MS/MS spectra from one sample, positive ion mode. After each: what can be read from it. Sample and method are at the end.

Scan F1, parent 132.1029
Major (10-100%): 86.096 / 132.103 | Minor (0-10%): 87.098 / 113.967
Tentatively Leucine, CC(C)CC(N)C(=O)O or a related isomer (C6H13NO2, [M+H]+). This scan alone may not settle the call. (p = 0.54). tR 3.3 min.
Peak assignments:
132.103 precursor
86.096 C5H12N+ loss of CH2O2
Structure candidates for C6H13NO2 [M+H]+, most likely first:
Leucine, CC(C)CC(N)C(=O)O 54%
Isoleucine, CCC(C)C(N)C(=O)O 6%
something else 40%

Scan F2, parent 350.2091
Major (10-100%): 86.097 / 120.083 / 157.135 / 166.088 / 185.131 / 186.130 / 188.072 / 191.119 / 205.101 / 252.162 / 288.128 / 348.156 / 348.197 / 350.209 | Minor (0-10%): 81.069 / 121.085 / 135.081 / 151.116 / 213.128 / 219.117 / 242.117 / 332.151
Ion formula probably C18H28N3O4+. This scan alone may not settle the call. (p = 0.73). tR 3.1 min.
Peak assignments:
350.209 precursor
252.162 C14H22NO3+ loss of C4H6N2O
213.128 C15H17O+
205.101 C16H13+
191.119 C11H15N2O+
188.072 C11H10NO2+
186.130 C13H16N+
185.131 C9H17N2O2+
166.088 C9H12NO2+
157.135 C8H17N2O+
135.081 C9H11O+
120.083 C8H10N+
86.097 C5H12N+
81.069 C6H9+
Structure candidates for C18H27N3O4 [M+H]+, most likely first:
Ala-Leu-Phe, CC(C)CC(NC(=O)C(C)N)C(=O)NC(Cc1ccccc1)C(=O)O 25%
Ala-Ile-Phe, CCC(C)C(NC(=O)C(C)N)C(=O)NC(Cc1ccccc1)C(=O)O 3%
something else 72%

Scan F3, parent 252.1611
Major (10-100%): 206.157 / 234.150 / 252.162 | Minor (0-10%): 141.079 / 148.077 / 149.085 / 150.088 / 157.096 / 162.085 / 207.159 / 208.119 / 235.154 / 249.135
Ion C14H22NO3+, likely [M+H]+ of C14H21NO3; structure open. (p = 0.88). tR 3.1 min.
Peak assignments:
252.162 precursor
234.150 C14H20NO2+ loss of H2O
206.157 C13H20NO+ loss of CH2O2
148.077 C9H10NO+
Structure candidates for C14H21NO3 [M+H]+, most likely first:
CC(C)CC(NCCc1ccc(O)cc1)C(=O)O 10%
8-(5-hydroxy-6-methyl-2-pyridinyl)octanoic acid, Cc1nc(CCCCCCCC(=O)O)ccc1O 6%
2-[(2-hydroxy-2-phenylethyl)amino]-4-methylpentanoic acid, CC(C)CC(NCC(O)c1ccccc1)C(=O)O 5%
something else 79%

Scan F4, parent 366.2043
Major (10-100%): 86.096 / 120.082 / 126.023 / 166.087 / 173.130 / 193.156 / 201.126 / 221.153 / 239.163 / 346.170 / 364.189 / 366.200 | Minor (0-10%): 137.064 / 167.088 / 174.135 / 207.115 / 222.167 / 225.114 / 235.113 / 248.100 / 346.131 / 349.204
Ion formula probably C18H28N3O5+. This scan alone may not settle the call. (p = 0.83). tR 3.1 min.
Peak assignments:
235.113 C17H15O+
225.114 C12H17O4+
207.115 C11H15N2O2+
201.126 C9H17N2O3+
193.156 C8H21N2O3+
173.130 C8H17N2O2+
166.087 C9H12NO2+
120.082 C8H10N+
86.096 C5H12N+
Structure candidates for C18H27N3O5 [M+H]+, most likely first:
Leu-Ser-Phe, CC(C)CC(N)C(=O)NC(CO)C(=O)NC(Cc1ccccc1)C(=O)O 10%
Ser-Leu-Phe, CC(C)CC(NC(=O)C(N)CO)C(=O)NC(Cc1ccccc1)C(=O)O 9%
Ser-Ile-Phe, CCC(C)C(NC(=O)C(N)CO)C(=O)NC(Cc1ccccc1)C(=O)O 7%
Thr-Val-Phe, CC(C)C(NC(=O)C(N)C(C)O)C(=O)NC(Cc1ccccc1)C(=O)O 5%
something else 69%

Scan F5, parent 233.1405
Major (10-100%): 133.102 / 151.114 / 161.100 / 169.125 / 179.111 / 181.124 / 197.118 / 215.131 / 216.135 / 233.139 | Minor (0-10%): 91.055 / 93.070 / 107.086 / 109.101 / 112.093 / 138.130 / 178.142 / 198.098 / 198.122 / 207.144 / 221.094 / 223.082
Ion C11H21O5+, likely [M+H]+ of C11H20O5; structure open. This scan alone may not settle the call. (p = 0.80). tR 3.2 min.
Peak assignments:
233.139 precursor
215.131 C11H19O4+ loss of H2O
197.118 C11H17O3+ loss of 2 H2O
169.125 C10H17O2+ loss of CH2O2 + H2O
151.114 C10H15O+ loss of CH6O4
133.102 C10H13+
109.101 C8H13+
107.086 C8H11+
93.070 C7H9+
91.055 C7H7+
Structure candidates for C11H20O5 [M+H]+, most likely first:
3-hydroxyundecanedioic acid, O=C(O)CCCCCCCC(O)CC(=O)O 33%
something else 67%

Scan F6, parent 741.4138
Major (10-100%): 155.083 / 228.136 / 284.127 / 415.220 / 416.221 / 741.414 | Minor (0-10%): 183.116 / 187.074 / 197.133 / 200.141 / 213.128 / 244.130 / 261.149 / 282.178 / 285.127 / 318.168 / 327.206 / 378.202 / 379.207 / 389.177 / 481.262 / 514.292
Ion formula probably C33H57N8O11+. (p = 0.69). tR 3.2 min.
Peak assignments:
741.414 precursor
282.178 C9H24N5O5+
228.136 C10H18N3O3+
213.128 C15H17O+
200.141 C9H18N3O2+
197.133 C15H17+
155.083 C7H11N2O2+

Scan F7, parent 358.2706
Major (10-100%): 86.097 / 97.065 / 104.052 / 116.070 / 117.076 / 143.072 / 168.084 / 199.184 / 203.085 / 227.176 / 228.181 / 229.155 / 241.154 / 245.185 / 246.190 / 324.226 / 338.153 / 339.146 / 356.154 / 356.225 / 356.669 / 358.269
Ion formula probably C18H36N3O4+. This scan alone may not settle the call. (p = 0.82). tR 3.1 min.
Peak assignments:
358.269 precursor
246.190 C16H24NO+
245.185 C12H25N2O3+
241.154 C12H21N2O3+
229.155 C11H21N2O3+
227.176 C12H23N2O2+
168.084 C12H10N+
143.072 C7H11O3+
116.070 C5H10NO2+
104.052 C7H6N+
97.065 C6H9O+
86.097 C5H12N+
Structure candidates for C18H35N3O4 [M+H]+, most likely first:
Leu-leu-leu, CC(C)CC(N)C(=O)NC(CC(C)C)C(=O)NC(CC(C)C)C(=O)O 16%
Ile-Ile-Ile, CCC(C)C(N)C(=O)NC(C(=O)NC(C(=O)O)C(C)CC)C(C)CC 6%
Leucyl-leucyl-norleucine, CCCCC(NC(=O)C(CC(C)C)NC(=O)C(N)CC(C)C)C(=O)O 4%
Leu-Ile-Leu, CCC(C)C(NC(=O)C(N)CC(C)C)C(=O)NC(CC(C)C)C(=O)O 4%
Leu-Ile-Ile, CCC(C)C(NC(=O)C(NC(=O)C(N)CC(C)C)C(C)CC)C(=O)O 4%
something else 66%

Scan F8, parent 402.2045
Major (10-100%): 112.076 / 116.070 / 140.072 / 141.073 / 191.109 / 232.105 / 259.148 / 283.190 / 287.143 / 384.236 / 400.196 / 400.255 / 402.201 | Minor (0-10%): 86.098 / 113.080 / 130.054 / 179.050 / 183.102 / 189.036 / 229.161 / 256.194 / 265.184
Ion C21H28N3O5+, likely [M+H]+ of C21H27N3O5; structure open. This scan alone may not settle the call. (p = 0.75). tR 3.4 min.
Peak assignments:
229.161 C16H21O+
191.109 C12H15O2+
183.102 C10H15O3+
179.050 C13H7O+
140.072 C7H10NO2+
116.070 C5H10NO2+
112.076 C6H10NO+
86.098 C5H12N+

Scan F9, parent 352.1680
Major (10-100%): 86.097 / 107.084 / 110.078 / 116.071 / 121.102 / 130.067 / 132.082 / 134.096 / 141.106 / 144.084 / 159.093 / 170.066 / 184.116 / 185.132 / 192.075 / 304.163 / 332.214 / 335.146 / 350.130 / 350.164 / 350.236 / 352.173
Tentatively Trp-Phe, NC(Cc1c[nH]c2ccccc12)C(=O)NC(Cc1ccccc1)C(=O)O or a related isomer (C20H21N3O3, [M+H]+). (p = 0.58). tR 3.3 min.
Peak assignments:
185.132 C14H17+
159.093 C10H11N2+
144.084 C10H10N+
134.096 C9H12N+
132.082 C9H10N+
130.067 C9H8N+
121.102 C9H13+
116.071 C5H10NO2+
107.084 C3H11N2O2+
86.097 C5H12N+
Structure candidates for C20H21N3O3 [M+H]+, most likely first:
Trp-Phe, NC(Cc1c[nH]c2ccccc12)C(=O)NC(Cc1ccccc1)C(=O)O 35%
something else 65%

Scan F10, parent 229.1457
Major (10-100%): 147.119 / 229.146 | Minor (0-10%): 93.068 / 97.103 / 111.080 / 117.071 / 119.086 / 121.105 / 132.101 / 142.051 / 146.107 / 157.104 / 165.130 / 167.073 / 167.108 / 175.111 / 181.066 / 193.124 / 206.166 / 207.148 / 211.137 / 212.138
Tentatively the lipid FA 12:2;O2 (C12H20O4, [M+H]+). This scan alone may not settle the call. (p = 0.55). tR 3.4 min.
Peak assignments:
229.146 precursor
193.124 C12H17O2+ loss of 2 H2O
175.111 C12H15O+ loss of 3 H2O
167.108 C10H15O2+ loss of C2H6O2
167.073 C9H11O3+ loss of C3H10O
165.130 C11H17O+ loss of CH2O2 + H2O
157.104 C12H13+ loss of H8O4
147.119 C11H15+ loss of CH6O4
119.086 C9H11+
117.071 C9H9+
111.080 C7H11O+
97.103 C7H13+

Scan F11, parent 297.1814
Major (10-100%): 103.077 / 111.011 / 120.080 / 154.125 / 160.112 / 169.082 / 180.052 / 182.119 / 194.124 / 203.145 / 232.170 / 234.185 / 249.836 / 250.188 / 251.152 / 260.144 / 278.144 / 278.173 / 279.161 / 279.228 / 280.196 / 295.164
Ion formula probably C15H25N2O4+. This scan alone may not settle the call. tR 3.1 min.

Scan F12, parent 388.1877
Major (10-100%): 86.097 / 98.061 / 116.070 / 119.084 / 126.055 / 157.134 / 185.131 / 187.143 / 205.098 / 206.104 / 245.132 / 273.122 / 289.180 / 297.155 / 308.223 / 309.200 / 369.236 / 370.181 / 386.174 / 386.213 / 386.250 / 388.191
Ion C20H26N3O5+, likely [M+H]+ of C20H25N3O5; structure open. This scan alone may not settle the call. (p = 0.74). tR 3.2 min.
Peak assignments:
388.191 precursor
370.181 C20H24N3O4+ loss of H2O
289.180 C18H25O3+ loss of C2HN3O2
273.122 C15H17N2O3+
205.098 C11H13N2O2+
185.131 C9H17N2O2+
157.134 C8H17N2O+
126.055 C6H8NO2+
119.084 C4H11N2O2+
116.070 C5H10NO2+
98.061 C5H8NO+
86.097 C5H12N+

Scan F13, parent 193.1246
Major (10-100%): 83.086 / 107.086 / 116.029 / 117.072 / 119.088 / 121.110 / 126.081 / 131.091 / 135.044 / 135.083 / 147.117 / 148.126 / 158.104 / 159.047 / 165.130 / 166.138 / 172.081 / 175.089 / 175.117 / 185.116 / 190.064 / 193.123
Ion formula probably C12H17O2+. This scan alone may not settle the call. tR 3.4 min.

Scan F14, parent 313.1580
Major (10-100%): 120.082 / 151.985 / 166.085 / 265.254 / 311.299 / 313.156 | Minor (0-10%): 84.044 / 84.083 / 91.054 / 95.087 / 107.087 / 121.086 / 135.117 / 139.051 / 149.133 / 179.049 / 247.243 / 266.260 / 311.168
Ion C18H21N2O3+, likely [M+H]+ of C18H20N2O3; structure open. This scan alone may not settle the call. (p = 0.78). tR 2.9 min.
Peak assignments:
313.156 precursor
179.049 C13H7O+
149.133 C11H17+
139.051 C6H7N2O2+
135.117 C10H15+
120.082 C8H10N+
107.087 C8H11+
95.087 C7H11+
91.054 C7H7+
84.083 C5H10N+
84.044 C4H6NO+
Structure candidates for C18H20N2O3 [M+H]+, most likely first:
Phe-Phe, NC(Cc1ccccc1)C(=O)NC(Cc1ccccc1)C(=O)O 40%
something else 60%

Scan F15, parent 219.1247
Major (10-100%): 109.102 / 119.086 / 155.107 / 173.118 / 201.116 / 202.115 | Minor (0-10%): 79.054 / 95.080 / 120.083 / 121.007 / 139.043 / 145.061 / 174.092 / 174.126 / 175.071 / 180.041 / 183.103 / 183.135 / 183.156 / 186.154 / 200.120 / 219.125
Ion formula probably C10H19O5+. (p = 0.61). tR 2.9 min.
Peak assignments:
219.125 precursor
183.103 C10H15O3+ loss of 2 H2O
173.118 C9H17O3+ loss of CH2O2
155.107 C9H15O2+ loss of CH2O2 + H2O
119.086 C9H11+
109.102 C8H13+
79.054 C6H7+

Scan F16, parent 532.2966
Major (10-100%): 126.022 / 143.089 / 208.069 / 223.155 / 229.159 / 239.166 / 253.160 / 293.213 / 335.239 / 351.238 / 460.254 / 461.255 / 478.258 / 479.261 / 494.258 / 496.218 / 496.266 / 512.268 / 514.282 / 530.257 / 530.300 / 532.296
Ion formula probably C26H46NO8S+. (p = 0.61). tR 3.4 min.
Peak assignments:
532.296 precursor
514.282 C26H44NO7S+ loss of H2O
460.254 C26H38NO4S+ loss of H8O4
293.213 C18H29O3+
253.160 C18H21O+
239.166 C14H23O3+
229.159 C16H21O+
143.089 C8H15S+
126.022 C2H8NO3S+
Structure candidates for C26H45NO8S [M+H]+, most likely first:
CC(CCC(=O)NCCS(=O)(=O)O)C1CCC2C3C(O)CC4C(O)C(O)CCC4(C)C3CC(O)C12C 15%
CC(CCC(=O)NCCS(=O)(=O)O)C1CCC2(O)C3C(O)CC4CC(O)CC(O)C4(C)C3CCC12C 9%
CCC12CCC(O)CC1C(O)C(O)C1C3CCC(C(C)CCC(=O)NCCS(=O)(=O)O)C3C(O)CC12 8%
something else 68%

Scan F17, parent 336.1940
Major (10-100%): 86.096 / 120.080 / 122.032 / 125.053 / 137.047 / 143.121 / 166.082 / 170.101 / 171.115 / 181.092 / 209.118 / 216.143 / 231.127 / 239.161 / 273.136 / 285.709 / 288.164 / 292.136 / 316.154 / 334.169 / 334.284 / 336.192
Ion formula probably C17H26N3O4+. This scan alone may not settle the call. tR 3.1 min.

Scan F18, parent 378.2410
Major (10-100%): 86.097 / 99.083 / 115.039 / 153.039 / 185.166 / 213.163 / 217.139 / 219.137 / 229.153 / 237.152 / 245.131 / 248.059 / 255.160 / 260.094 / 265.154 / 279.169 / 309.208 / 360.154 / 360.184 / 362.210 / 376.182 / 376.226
Ion C20H32N3O4+, likely [M+H]+ of C20H31N3O4; structure open. This scan alone may not settle the call. (p = 0.70). tR 3.1 min.
Peak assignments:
362.210 C19H28N3O4+ loss of CH4
309.208 C18H29O4+ loss of C2H3N3
279.169 C15H23N2O3+ loss of C5H9NO
265.154 C14H21N2O3+
255.160 C14H23O4+
245.131 C14H17N2O2+
237.152 C14H21O3+
229.153 C11H21N2O3+
219.137 C9H19N2O4+
185.166 C10H21N2O+
115.039 C5H7O3+
99.083 C6H11O+
86.097 C5H12N+

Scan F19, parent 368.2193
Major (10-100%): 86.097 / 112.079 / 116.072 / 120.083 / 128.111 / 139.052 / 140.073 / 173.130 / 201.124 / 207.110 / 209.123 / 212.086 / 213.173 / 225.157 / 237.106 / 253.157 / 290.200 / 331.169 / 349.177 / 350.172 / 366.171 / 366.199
Ion formula probably C18H30N3O5+. This scan alone may not settle the call. (p = 0.74). tR 3.0 min.
Peak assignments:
290.200 C14H28NO5+ loss of C4H2N2
253.157 C13H21N2O3+
237.106 C15H13N2O+
201.124 C9H17N2O3+
173.130 C8H17N2O2+
140.073 C7H10NO2+
139.052 C6H7N2O2+
120.083 C8H10N+
116.072 C5H10NO2+
86.097 C5H12N+

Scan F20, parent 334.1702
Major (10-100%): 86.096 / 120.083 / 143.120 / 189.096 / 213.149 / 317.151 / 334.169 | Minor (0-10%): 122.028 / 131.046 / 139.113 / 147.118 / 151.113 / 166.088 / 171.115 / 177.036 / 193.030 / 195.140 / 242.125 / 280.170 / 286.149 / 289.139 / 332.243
Ion C15H28NO5S+, likely [M+H]+ of C15H27NO5S; structure open. This scan alone may not settle the call. (p = 0.82). tR 3.0 min.
Peak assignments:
334.169 precursor
286.149 C14H24NO3S+ loss of CH4O2
242.125 C12H20NO2S+ loss of C3H8O3
213.149 C12H21O3+
195.140 C12H19O2+
189.096 C9H17O2S+
166.088 C9H12NO2+
151.113 C10H15O+
147.118 C11H15+
139.113 C9H15O+
122.028 C3H8NO2S+
86.096 C5H12N+
Structure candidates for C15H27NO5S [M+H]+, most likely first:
CSCCC(NC(=O)CCCCCCCCC(=O)O)C(=O)O (in silico) 13%
something else 87%

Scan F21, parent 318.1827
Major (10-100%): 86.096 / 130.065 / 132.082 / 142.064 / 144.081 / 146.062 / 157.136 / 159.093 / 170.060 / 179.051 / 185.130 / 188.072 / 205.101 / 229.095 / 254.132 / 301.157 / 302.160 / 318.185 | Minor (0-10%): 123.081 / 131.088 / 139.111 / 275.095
Tentatively H-ile-trp-oh, CCC(C)C(N)C(=O)NC(Cc1c[nH]c2ccccc12)C(=O)O or a related isomer (C17H23N3O3, [M+H]+). Class: Carboxylic acids and derivatives. (p = 0.55). tR 2.9 min.
Peak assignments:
318.185 precursor
301.157 C17H21N2O3+ loss of NH3
254.132 C15H16N3O+ loss of C2H8O2
188.072 C11H10NO2+
185.130 C9H17N2O2+
170.060 C11H8NO+
159.093 C10H11N2+
157.136 C8H17N2O+
146.062 C9H8NO+
144.081 C10H10N+
142.064 C10H8N+
132.082 C9H10N+
131.088 C10H11+
130.065 C9H8N+
123.081 C8H11O+
86.096 C5H12N+
Structure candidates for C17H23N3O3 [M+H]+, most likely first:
H-ile-trp-oh, CCC(C)C(N)C(=O)NC(Cc1c[nH]c2ccccc12)C(=O)O 34%
Leu-Trp, CC(C)CC(N)C(=O)NC(Cc1c[nH]c2ccccc12)C(=O)O 13%
tryptophylisoleucine, CCC(C)C(NC(=O)C(N)Cc1c[nH]c2ccccc12)C(=O)O 7%
CC(C)CC(NC(=O)C(N)Cc1c[nH]c2ccccc12)C(=O)O 5%
something else 41%

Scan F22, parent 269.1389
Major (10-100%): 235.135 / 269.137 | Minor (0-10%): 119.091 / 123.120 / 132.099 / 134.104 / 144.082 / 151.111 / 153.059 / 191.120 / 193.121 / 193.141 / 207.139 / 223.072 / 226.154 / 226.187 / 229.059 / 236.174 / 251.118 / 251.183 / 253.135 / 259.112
The ion is C12H22NaO5+. Another ion of the same compound would help confirm this. tR 3.4 min.

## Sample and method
Species: Mus musculus
Mass spectrometer: maXis
Preparation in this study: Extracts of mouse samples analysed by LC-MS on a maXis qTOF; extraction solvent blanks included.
Sample: model: MUP-uPA; genotype: Cd8a knockout
Study: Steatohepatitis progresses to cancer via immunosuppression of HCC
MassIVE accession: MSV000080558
